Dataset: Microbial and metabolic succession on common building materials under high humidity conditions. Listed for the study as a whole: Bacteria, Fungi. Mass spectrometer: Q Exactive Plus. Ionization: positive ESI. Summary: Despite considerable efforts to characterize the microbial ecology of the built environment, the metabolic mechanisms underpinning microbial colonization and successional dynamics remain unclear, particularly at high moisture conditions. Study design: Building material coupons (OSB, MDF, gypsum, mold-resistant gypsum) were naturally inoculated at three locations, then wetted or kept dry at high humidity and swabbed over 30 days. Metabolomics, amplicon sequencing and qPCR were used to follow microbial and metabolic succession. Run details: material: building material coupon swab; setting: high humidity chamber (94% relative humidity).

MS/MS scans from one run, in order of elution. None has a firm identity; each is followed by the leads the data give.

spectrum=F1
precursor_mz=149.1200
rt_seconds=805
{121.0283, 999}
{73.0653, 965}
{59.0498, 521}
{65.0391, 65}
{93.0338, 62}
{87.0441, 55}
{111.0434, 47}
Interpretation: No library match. Formula: undetermined.

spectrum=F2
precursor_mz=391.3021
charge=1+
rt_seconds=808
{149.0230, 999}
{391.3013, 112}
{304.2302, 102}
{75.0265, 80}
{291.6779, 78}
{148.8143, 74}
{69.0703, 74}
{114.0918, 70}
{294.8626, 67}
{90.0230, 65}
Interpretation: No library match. Formula: undetermined. Small ions: 114.0918 C6H12NO+, 69.0703 C5H9+.

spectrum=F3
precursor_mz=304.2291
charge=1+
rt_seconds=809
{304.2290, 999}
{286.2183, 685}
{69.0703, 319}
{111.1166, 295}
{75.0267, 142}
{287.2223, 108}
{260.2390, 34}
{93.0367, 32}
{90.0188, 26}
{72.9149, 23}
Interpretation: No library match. Formula: undetermined. Mass differences fit H2O to 286.2183. Small ions: 111.1166 C8H15+, 69.0703 C5H9+.

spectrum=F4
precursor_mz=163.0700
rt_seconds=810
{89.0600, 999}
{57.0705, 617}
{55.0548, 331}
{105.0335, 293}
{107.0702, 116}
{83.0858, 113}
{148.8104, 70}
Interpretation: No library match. Ranked ion formulas (unconfirmed): C5H11N2O4+ (70% of fragment height). Small ions: 107.0702 C4H11O3+, 89.0600 C4H9O2+.

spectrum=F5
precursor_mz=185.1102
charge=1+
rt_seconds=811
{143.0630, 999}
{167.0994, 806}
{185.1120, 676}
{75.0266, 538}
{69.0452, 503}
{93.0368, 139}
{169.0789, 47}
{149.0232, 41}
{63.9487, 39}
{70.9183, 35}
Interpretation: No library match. Formula: undetermined. Mass differences fit H2O to 167.0994, C3H6 to 143.0630. Small ions: 69.0452 C3H5N2+.

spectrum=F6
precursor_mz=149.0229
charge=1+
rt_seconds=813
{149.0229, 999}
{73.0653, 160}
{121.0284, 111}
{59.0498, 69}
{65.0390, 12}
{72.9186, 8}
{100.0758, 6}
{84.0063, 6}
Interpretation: Ion formula C8H5O3+; adduct and structure open.

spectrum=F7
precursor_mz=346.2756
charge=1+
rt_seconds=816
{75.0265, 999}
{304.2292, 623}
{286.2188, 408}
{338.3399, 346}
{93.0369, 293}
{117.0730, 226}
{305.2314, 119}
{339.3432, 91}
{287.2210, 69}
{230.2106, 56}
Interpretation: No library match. Ranked ion formulas (unconfirmed): C19H40NO2S+ (66% of fragment height). Mass differences fit C3H6 to 304.2292.

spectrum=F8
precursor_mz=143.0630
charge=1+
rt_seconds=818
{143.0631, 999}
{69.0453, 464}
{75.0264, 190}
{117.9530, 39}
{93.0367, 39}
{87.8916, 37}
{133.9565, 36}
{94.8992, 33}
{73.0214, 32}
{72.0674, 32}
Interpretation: C6H11N2S+; most likely C6H10N2S as [M+H]+. No structure assigned. This scan alone may not settle the call. (p = 0.85)

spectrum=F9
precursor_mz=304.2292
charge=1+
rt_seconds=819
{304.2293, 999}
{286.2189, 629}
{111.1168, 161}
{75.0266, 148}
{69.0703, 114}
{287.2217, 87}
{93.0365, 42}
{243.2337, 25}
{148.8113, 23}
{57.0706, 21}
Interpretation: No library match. Ranked ion formulas (unconfirmed): C16H34NO2S+ (73% of fragment height). If right, neutral C16H33NO2S, [M+H]+. Mass differences fit H2O to 286.2189. Small ions: 111.1168 C8H15+, 69.0703 C5H9+.

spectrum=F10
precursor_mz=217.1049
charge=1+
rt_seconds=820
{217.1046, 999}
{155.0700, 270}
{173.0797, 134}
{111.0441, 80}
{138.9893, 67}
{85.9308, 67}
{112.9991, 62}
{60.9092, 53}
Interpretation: Ion formula C9H14N4NaO+; adduct and structure open. This scan alone may not settle the call.

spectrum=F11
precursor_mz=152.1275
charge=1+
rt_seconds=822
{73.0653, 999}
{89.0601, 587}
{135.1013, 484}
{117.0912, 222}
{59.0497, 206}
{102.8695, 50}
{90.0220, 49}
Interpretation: Likely 2-(2-Ethoxyethoxy)ethanol, CCOCCOCCO (C6H14O3, [M+NH4]+). Likely class: Organooxygen compounds. (p = 0.81).
Possible structures for C6H14O3 [M+NH4]+ (probability): 0.81 2-(2-Ethoxyethoxy)ethanol, CCOCCOCCO | 0.19 none of these

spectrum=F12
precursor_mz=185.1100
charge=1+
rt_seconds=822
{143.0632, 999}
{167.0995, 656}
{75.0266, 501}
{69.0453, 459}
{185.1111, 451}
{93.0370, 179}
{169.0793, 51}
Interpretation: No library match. Formula: undetermined. Mass differences fit H2O to 167.0995, C3H6 to 143.0632. Small ions: 69.0453 C3H5N2+.

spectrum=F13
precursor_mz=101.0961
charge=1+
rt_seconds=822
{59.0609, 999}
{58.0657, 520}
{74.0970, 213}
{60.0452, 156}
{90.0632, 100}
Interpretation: Tentative composition C6H13O+. This scan alone may not settle the call. Some main peaks are unassigned, so the spectrum may be mixed.

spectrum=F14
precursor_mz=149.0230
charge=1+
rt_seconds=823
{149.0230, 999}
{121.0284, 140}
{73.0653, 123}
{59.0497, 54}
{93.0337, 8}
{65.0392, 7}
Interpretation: Ion formula C8H5O3+; adduct and structure open. May be an in-source fragment.

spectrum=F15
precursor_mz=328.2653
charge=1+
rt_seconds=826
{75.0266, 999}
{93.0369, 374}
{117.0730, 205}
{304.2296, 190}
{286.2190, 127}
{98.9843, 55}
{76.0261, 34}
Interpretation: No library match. Ranked ion formulas (unconfirmed): C19H38NOS+ (69% of fragment height). Mass differences fit C3H6 to 286.2190.

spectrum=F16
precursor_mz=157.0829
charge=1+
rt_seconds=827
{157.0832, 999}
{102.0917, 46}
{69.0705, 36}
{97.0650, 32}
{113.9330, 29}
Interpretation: Ion formula C6H14NaO3+; adduct and structure open. Another ion of the same compound would help confirm this.

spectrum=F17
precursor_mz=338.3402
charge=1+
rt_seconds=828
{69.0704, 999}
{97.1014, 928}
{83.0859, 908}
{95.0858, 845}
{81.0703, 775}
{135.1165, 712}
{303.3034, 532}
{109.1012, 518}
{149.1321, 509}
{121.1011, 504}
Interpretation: C22H44NO+; most likely C22H43NO as [M+H]+. No structure assigned. Likely class: Fatty Acyls. (p = 0.96)

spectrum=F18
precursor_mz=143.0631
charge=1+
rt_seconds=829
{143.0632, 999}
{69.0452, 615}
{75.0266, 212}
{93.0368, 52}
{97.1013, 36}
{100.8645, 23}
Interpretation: C6H11N2S+; most likely C6H10N2S as [M+H]+. No structure assigned. This scan alone may not settle the call. (p = 0.81).
Possible structures for C6H10N2S [M+H]+ (probability): 0.43 3-imidazol-1-ylpropane-1-thiol, SCCCn1ccnc1 | 0.03 1-imidazol-1-ylpropane-2-thiol, CC(S)Cn1ccnc1 | 0.54 none of these

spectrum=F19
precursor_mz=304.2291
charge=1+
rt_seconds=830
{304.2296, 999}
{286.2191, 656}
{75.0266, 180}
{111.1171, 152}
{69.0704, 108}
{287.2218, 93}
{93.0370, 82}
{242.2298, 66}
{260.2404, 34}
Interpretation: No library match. Ranked ion formulas (unconfirmed): C16H34NO2S+ (75% of fragment height). If right, neutral C16H33NO2S, [M+H]+. Mass differences fit H2O to 286.2191. Small ions: 111.1171 C8H15+, 69.0704 C5H9+.

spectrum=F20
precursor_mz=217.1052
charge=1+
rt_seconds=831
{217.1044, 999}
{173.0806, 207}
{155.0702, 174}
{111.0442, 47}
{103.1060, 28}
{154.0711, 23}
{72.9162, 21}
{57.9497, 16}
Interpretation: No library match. Formula: undetermined. Small ions: 155.0702 C8H11O3+.

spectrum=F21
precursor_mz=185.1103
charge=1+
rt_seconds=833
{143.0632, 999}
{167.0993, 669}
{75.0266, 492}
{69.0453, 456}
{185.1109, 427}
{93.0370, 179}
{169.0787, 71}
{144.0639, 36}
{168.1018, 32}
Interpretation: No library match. Formula: undetermined. Mass differences fit H2O to 167.0993, C3H6 to 143.0632. Small ions: 69.0453 C3H5N2+.

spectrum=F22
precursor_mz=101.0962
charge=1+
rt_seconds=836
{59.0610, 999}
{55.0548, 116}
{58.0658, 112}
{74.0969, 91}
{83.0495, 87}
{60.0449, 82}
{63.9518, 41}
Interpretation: Tentative composition C6H13O+. This scan alone may not settle the call. Some main peaks are unassigned, so the spectrum may be mixed.

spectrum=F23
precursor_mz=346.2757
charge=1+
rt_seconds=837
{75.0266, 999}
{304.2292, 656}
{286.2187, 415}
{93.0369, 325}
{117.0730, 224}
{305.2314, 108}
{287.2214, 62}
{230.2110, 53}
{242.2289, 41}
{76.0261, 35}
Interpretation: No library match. Ranked ion formulas (unconfirmed): C19H40NO2S+ (77% of fragment height). Mass differences fit C3H6 to 304.2292.

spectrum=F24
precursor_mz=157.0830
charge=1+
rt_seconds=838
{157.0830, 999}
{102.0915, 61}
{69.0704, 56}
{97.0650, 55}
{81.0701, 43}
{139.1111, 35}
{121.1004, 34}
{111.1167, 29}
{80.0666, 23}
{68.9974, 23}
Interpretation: Tentative composition C6H14NaO3+.

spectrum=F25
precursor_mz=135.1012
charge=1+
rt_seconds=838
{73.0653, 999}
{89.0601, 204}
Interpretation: Likely 2-(2-Ethoxyethoxy)ethanol, CCOCCOCCO (C6H14O3, [M+H]+). Likely class: Organooxygen compounds. (p = 0.80).
Possible structures for C6H14O3 [M+H]+ (probability): 0.80 2-(2-Ethoxyethoxy)ethanol, CCOCCOCCO | 0.20 none of these

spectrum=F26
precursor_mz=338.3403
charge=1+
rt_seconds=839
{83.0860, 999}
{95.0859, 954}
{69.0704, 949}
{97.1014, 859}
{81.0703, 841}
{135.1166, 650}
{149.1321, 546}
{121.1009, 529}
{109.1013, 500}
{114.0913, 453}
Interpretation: C22H44NO+; most likely C22H43NO as [M+H]+. No structure assigned. Likely class: Fatty Acyls. (p = 0.95)

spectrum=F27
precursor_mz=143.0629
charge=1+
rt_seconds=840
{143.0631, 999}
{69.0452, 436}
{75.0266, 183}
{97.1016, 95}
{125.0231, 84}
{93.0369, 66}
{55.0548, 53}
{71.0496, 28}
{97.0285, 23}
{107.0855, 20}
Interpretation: C6H11N2S+; most likely C6H10N2S as [M+H]+. No structure assigned. This scan alone may not settle the call. (p = 0.80).
Possible structures for C6H10N2S [M+H]+ (probability): 0.39 3-imidazol-1-ylpropane-1-thiol, SCCCn1ccnc1 | 0.61 none of these

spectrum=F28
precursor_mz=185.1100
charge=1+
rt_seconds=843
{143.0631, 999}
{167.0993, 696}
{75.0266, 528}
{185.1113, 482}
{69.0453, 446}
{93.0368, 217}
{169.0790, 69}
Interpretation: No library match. Formula: undetermined. Mass differences fit H2O to 167.0993, C3H6 to 143.0631. Small ions: 69.0453 C3H5N2+.

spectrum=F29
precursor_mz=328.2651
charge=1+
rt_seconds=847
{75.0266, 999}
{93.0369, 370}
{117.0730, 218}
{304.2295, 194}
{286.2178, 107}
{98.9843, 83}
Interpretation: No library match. Ranked ion formulas (unconfirmed): C19H38NOS+ (59% of fragment height).

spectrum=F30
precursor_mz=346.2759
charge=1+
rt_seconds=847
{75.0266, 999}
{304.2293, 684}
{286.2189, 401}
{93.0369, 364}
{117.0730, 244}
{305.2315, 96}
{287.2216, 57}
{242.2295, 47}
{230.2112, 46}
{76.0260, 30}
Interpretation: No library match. Ranked ion formulas (unconfirmed): C19H40NO2S+ (79% of fragment height). Mass differences fit C3H6 to 304.2293.

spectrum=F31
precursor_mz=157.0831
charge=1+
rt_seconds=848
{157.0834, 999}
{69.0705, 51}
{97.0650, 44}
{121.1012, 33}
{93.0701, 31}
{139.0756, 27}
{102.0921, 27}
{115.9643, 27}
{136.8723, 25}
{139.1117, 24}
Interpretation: Tentative composition C6H14NaO3+.

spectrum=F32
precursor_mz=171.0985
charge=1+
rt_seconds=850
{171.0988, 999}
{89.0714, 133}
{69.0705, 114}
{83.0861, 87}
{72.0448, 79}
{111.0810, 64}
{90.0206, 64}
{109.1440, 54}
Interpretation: Ion formula C7H16NaO3+; adduct and structure open. Another ion of the same compound would help confirm this.

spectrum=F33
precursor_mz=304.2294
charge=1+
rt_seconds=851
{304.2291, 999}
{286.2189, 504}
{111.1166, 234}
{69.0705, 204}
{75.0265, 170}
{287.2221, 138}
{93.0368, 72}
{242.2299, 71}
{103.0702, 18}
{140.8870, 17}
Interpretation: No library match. Ranked ion formulas (unconfirmed): C16H34NO2S+ (73% of fragment height). If right, neutral C16H33NO2S, [M+H]+. Mass differences fit H2O to 286.2189. Small ions: 111.1166 C8H15+, 69.0705 C5H9+.

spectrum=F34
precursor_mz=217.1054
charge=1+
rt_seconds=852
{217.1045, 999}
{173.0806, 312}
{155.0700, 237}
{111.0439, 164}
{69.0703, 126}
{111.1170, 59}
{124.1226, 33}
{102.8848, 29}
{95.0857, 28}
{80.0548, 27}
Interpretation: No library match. Ranked ion formulas (unconfirmed): C10H17O5+ (73% of fragment height). Small ions: 111.1170 C8H15+, 111.0439 C6H7O2+, 95.0857 C7H11+.
